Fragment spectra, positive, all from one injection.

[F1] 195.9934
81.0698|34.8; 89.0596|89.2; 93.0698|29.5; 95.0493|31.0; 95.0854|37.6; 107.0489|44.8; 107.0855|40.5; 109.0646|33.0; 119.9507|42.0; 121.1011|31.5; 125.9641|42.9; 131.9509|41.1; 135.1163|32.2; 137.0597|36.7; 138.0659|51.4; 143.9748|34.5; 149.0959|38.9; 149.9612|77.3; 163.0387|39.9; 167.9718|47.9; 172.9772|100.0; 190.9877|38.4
Reads as iron adduct ion (FeC6H8N2O2+). A better scan would help confirm this. (p = 0.92). tR 0.2 min.

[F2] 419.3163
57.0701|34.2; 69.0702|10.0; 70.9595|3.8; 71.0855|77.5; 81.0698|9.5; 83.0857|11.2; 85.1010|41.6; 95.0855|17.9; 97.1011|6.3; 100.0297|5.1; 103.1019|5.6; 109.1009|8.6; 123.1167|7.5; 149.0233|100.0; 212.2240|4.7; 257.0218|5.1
C26H43O4+; most likely C26H42O4 as [M+H]+. No structure assigned. Likely class: Benzene and substituted derivatives. (p = 0.95). tR 0.2 min.
Chance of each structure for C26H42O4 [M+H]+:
- Diisononyl phthalate, CC(C)CCCCCCOC(=O)c1ccccc1C(=O)OCCCCCCC(C)C, p=0.30
- Bis(3,5,5-trimethylhexyl) phthalate, CC(CCOC(=O)c1ccccc1C(=O)OCCC(C)CC(C)(C)C)CC(C)(C)C, p=0.05
- bis(2,4-dimethylheptyl) benzene-1,2-dicarboxylate, CCCC(C)CC(C)COC(=O)c1ccccc1C(=O)OCC(C)CC(C)CCC, p=0.03
- something else, p=0.62
Annotated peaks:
- 57.0701: C4H9+
- 69.0702: C5H9+
- 71.0855: C5H11+
- 81.0698: C6H9+
- 83.0857: C6H11+
- 85.1010: C6H13+
- 95.0855: C7H11+
- 97.1011: C7H13+
- 109.1009: C8H13+
- 123.1167: C9H15+
- 149.0233: C8H5O3+

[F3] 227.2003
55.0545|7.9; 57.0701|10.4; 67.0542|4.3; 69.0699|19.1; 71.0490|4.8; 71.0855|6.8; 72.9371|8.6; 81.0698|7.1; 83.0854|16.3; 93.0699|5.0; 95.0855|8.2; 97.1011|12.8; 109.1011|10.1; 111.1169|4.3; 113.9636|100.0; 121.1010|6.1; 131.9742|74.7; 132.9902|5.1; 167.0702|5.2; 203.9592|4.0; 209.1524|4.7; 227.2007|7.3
C14H27O2+; most likely C14H26O2 as [M+H]+. No structure assigned. Much of the strong signal is not assigned to this ion. tR 0.2 min.

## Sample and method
Source given for the study: built environment
Instrument: Q Exactive
Run details: surface location: floor_addIfOfficeOrLab; extract: 50% ethanol; setting: office building; method: C18 positive ESI Q Exactive Plus; material: linoleum surface swab
Project: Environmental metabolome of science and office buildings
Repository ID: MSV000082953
